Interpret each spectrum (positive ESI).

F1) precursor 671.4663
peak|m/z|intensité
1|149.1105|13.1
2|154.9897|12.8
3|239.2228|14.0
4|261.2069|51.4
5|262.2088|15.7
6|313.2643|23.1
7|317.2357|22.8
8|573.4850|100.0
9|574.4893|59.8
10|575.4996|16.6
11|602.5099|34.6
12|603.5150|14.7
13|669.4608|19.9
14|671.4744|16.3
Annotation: C37H68O8P+; most likely C37H67O8P as [M+H]+. No structure assigned. RT = 447 s

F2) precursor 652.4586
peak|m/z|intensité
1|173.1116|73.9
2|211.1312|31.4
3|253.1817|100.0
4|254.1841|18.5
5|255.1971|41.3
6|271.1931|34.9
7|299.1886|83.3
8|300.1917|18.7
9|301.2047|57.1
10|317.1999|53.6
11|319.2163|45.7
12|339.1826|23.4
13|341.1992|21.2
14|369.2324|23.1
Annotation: No confident formula. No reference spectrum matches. RT = 377 s

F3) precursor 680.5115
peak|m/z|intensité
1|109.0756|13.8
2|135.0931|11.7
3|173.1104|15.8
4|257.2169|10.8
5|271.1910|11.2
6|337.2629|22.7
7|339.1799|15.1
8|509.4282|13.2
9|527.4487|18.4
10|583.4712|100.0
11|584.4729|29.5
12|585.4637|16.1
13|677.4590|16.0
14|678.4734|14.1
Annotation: Small ions: 109.0756 C6H9N2+. No confident formula. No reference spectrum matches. RT = 404 s

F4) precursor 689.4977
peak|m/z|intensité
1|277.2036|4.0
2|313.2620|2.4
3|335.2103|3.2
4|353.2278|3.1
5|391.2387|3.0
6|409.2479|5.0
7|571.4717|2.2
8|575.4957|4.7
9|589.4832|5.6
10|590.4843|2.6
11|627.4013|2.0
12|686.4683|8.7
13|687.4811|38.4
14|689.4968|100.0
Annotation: Best ion formula, uncertain: C39H70NaO8+. The call may need more than this one scan. RT = 382 s

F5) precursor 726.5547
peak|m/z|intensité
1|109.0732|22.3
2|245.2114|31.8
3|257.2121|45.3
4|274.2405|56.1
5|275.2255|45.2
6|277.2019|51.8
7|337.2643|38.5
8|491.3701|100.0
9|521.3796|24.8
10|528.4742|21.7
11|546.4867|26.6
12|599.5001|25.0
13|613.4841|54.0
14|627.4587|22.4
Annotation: Best ion formula, uncertain: C41H76NO9+. A better scan would help confirm this. RT = 385 s

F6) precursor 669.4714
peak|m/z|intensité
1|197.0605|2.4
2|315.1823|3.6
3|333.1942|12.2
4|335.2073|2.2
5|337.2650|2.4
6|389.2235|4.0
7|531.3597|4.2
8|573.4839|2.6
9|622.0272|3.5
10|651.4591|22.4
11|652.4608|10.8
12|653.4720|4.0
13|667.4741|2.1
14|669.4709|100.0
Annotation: Neutral losses: H2O to 651.4591. No confident formula. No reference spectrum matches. RT = 433 s

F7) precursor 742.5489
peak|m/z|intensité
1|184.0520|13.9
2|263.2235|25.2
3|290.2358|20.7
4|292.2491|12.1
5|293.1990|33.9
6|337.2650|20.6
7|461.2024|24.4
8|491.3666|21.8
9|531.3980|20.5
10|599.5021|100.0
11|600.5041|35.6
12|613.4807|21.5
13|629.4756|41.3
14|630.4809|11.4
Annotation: No confident formula. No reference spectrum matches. RT = 397 s

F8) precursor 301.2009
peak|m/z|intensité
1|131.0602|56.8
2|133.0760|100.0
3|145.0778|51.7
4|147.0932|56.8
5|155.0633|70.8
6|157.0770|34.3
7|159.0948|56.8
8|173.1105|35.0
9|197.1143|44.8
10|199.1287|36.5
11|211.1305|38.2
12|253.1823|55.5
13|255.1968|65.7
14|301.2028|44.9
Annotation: Small ions: 133.0760 C8H9N2+, 131.0602 C8H7N2+. No confident formula. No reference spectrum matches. RT = 374 s

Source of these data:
Sample origin: Agaricus californicus
MS platform: impact HD
Extract: methanol
Setting: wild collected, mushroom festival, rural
Material: mushroom fruiting body tissue
Project: Mount Pisgah Mushrooms 2019 Samples
